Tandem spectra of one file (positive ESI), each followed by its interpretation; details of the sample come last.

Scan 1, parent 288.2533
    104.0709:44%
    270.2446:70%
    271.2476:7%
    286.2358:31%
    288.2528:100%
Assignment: C16H34NO3+; most likely C16H33NO3 as [M+H]+. No structure assigned. RT 264 s.

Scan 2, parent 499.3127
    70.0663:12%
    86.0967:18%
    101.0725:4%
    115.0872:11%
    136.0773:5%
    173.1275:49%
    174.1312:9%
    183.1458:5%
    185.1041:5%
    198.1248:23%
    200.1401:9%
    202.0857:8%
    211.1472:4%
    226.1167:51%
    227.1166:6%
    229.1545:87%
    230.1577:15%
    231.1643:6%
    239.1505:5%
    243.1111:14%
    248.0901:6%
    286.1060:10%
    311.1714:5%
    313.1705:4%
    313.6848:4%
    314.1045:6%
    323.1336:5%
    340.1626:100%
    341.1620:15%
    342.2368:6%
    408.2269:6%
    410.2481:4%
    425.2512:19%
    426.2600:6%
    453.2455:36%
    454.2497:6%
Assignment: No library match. No formula scored well. By mass alone: 115.0872 C5H11N2O+, 86.0967 C5H12N+. RT 275 s.

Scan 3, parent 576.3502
    70.0659:15% = C4H8N+
    86.0970:27% = C5H12N+
    118.0865:7% = C5H12NO2+
    127.0867:14% = C6H11N2O+
    155.0818:29% = C7H11N2O2+
    183.1495:45% = C10H19N2O+
    211.1433:19% = C11H19N2O2+
    231.1699:53% = C11H23N2O3+
    240.1578:7%
    254.1501:8% = C12H20N3O3+
    283.1692:7% = C19H23O2+
    313.6917:13%
    317.1972:9% = C17H25N4O2+
    324.2290:7% = C17H30N3O3+
    327.6906:7%
    331.1925:16%
    331.6956:7%
    342.2038:43% = C17H24N7O+
    342.7050:18%
    343.2090:7%
    356.1986:17% = C22H28O4+•
    356.7009:10%
    390.7295:59%
    391.2308:25% = C15H31N6O6+
    391.7330:7%
    393.2273:8% = C22H33O6+
    404.7268:100%
    405.2283:51% = C23H33O6+
    405.7290:12%
    410.2519:24%
    447.2701:19% = C22H35N6O4+
    447.7727:13%
    461.2697:20%
    461.7680:13%
    467.2726:14% = C22H37N5O6+•
    564.3260:11%
Assignment: Ion formula probably C28H46N7O6+. This spectrum alone may not be enough to confirm it. RT 276 s.

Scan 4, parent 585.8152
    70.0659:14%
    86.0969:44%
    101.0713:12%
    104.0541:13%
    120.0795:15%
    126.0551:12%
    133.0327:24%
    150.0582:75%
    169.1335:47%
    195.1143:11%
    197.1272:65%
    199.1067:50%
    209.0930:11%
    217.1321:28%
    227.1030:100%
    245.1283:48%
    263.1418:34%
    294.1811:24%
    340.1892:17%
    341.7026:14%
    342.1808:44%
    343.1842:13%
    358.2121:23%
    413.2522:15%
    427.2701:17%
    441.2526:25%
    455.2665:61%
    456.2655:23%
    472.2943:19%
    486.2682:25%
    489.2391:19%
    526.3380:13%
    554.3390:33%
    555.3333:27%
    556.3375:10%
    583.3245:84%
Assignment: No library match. No formula scored well. By mass alone: 169.1335 C9H17N2O+, 126.0551 C6H8NO2+, 101.0713 C4H9N2O+, 86.0969 C5H12N+. RT 281 s.

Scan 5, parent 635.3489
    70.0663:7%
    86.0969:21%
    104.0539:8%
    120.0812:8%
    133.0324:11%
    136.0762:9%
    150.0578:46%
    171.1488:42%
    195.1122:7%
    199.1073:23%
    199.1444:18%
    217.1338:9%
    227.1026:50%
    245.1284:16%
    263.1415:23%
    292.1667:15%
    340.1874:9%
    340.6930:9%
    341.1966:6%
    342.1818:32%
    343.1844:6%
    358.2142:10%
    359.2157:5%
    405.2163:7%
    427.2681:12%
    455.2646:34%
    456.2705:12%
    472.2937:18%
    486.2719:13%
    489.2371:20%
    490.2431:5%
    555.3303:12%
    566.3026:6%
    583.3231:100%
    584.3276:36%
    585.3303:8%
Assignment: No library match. No formula scored well. By mass alone: 136.0762 C8H10NO+, 120.0812 C8H10N+, 86.0969 C5H12N+. RT 288 s.

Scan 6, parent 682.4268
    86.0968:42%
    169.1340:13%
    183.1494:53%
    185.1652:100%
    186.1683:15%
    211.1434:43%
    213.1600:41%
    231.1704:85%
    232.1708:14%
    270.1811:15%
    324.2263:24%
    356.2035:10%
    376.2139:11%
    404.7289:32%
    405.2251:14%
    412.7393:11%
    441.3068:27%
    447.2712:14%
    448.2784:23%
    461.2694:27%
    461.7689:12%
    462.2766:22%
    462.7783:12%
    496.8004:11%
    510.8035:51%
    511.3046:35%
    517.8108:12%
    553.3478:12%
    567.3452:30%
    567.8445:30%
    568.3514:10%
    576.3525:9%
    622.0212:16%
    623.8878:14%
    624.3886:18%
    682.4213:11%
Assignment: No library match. No formula scored well. By mass alone: 169.1340 C9H17N2O+, 86.0968 C5H12N+. RT 289 s.

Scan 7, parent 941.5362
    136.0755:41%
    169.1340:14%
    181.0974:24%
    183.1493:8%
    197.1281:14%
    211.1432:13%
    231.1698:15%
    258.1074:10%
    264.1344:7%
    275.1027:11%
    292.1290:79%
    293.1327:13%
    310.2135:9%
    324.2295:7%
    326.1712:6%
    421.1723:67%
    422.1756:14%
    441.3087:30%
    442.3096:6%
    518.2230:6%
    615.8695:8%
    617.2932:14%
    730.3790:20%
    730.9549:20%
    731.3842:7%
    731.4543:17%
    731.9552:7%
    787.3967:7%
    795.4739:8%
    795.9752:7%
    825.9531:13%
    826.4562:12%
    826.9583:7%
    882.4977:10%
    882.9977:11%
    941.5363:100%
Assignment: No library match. No formula scored well. By mass alone: 169.1340 C9H17N2O+, 136.0755 C8H10NO+. RT 294 s.

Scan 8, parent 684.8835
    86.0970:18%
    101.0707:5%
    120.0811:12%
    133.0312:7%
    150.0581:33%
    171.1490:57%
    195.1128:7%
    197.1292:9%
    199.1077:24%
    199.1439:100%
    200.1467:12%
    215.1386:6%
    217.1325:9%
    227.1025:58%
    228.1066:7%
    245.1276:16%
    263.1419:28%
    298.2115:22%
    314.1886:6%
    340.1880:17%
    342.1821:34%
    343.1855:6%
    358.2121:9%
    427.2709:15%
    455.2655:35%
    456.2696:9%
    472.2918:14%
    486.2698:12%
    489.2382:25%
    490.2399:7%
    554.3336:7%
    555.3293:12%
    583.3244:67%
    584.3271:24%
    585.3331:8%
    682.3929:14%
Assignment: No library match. No formula scored well. By mass alone: 171.1490 C9H19N2O+, 120.0811 C8H10N+, 101.0707 C4H9N2O+, 86.0970 C5H12N+. RT 299 s.

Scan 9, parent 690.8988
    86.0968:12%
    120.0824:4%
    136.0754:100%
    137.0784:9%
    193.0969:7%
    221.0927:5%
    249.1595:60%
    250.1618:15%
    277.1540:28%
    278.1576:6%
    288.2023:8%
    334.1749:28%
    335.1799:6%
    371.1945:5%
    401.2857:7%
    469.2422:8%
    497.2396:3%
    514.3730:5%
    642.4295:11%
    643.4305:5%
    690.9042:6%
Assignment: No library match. No formula scored well. By mass alone: 136.0754 C8H10NO+, 86.0968 C5H12N+. RT 305 s.

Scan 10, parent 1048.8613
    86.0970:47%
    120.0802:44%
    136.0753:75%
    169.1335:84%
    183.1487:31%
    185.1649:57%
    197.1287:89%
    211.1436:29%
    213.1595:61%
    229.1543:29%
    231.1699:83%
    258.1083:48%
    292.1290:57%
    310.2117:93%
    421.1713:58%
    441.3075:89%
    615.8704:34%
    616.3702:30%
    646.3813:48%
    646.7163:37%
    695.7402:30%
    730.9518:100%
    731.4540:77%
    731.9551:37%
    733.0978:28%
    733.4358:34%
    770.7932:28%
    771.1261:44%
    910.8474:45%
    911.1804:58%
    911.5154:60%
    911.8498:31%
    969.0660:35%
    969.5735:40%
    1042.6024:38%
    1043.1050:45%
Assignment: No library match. No formula scored well. By mass alone: 169.1335 C9H17N2O+, 136.0753 C8H10NO+, 120.0802 C8H10N+, 86.0970 C5H12N+. RT 310 s.

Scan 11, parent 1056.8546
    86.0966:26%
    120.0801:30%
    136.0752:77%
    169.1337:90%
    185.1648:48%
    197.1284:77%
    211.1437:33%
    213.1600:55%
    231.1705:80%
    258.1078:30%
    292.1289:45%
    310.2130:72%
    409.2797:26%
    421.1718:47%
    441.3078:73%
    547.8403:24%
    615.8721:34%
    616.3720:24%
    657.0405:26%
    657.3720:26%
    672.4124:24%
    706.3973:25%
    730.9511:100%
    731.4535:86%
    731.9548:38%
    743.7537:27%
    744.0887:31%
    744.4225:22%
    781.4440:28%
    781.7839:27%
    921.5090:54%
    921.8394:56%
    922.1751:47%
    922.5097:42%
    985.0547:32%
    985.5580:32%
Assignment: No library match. No formula scored well. By mass alone: 169.1337 C9H17N2O+, 120.0801 C8H10N+, 86.0966 C5H12N+. RT 311 s.

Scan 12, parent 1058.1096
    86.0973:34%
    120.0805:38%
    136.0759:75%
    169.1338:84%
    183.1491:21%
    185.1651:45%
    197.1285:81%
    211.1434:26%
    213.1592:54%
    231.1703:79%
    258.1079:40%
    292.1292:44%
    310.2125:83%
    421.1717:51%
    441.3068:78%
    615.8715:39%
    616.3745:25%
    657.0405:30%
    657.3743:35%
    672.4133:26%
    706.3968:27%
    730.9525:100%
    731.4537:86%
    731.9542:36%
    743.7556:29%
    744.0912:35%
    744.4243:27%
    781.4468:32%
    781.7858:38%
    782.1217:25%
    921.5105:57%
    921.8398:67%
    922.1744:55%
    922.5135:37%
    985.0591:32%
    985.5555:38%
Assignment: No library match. No formula scored well. By mass alone: 169.1338 C9H17N2O+, 136.0759 C8H10NO+, 120.0805 C8H10N+. RT 313 s.

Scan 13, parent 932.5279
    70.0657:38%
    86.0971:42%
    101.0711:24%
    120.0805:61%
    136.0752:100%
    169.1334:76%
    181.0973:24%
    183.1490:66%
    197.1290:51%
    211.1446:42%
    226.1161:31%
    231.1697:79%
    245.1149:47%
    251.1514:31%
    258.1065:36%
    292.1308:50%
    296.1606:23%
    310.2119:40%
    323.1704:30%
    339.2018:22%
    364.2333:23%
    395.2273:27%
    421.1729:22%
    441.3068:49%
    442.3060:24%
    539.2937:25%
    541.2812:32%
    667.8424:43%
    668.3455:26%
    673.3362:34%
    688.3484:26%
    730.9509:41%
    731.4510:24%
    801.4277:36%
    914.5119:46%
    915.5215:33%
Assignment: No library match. No formula scored well. By mass alone: 169.1334 C9H17N2O+, 120.0805 C8H10N+, 101.0711 C4H9N2O+, 70.0657 C4H8N+. RT 330 s.

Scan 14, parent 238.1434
    109.0657:8% = C7H9O+
    119.0844:4%
    121.0858:8% = C5H13O3+
    136.1126:26% = C9H14N+
    137.0952:7% = C9H13O+
    148.0748:20% = C9H10NO+
    149.0818:6%
    150.1294:4%
    178.1224:100% = C11H16NO+
    179.1232:7%
Assignment: C13H20NO3+; most likely C13H19NO3 as [M+H]+. No structure assigned. A better scan would help confirm this. RT 330 s.

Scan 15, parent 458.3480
    89.0618:44%
    121.0645:100% = C8H9O+
    133.0856:72%
    147.0779:36%
    165.0908:68% = C10H13O2+
    247.2066:76% = C17H27O+
    291.2343:40%
    315.1768:33%
Assignment: [M+NH4]+ of C25H44O6; best candidate, uncertain: CCCCCCCCCc1ccc(OCCOCCOCCOCCOCCO)cc1. Likely class: Phenol ethers. RT 457 s.
Structure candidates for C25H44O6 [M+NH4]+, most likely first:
- CCCCCCCCCc1ccc(OCCOCCOCCOCCOCCO)cc1 0.57
- other 0.43

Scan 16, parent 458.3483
    71.0861:6% = C5H11+
    85.1014:11% = C6H13+
    89.0383:7% = C7H5+
    89.0609:33%
    93.0702:8% = C7H9+
    118.0785:7%
    121.0643:100% = C8H9O+
    122.0696:10%
    133.0865:40%
    135.0826:7%
    147.0799:22% = C10H11O+
    149.0973:12%
    165.0906:67% = C10H13O2+
    166.0960:8%
    177.1113:10%
    186.0863:11%
    209.1173:20% = C12H17O3+
    227.1273:8% = C12H19O4+
    247.2071:71%
    248.2071:23%
    271.1530:8% = C14H23O5+
    291.2342:47%
    292.2232:10%
    315.1812:69% = C16H27O6+
    316.1813:12%
    337.1633:14%
    339.2206:28%
    340.2268:6%
    345.2321:7%
    357.2325:27%
    358.2340:7%
    375.2209:7%
    375.2475:9%
    377.1977:11%
    441.3203:15% = C25H45O6+
Assignment: C25H48NO6+; most likely C25H44O6 as [M+NH4]+. No structure assigned. A better scan would help confirm this. RT 462 s.
Structure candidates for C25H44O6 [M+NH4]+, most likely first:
- CCCCCCC(C)(C)c1ccc(OCCOCCOCCOCCOCCO)cc1 0.20
- CCCCCCCCCc1ccc(OCCOCCOCCOCCOCCO)cc1 0.10
- other 0.70

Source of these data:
Source given for the study: food metagenome
Instrument: maXis
Material: food and beverage
Extract: ethanol
Method: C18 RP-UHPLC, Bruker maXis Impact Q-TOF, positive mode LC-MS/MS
Dataset: Global Foodomics dataset 3500
Keywords: food
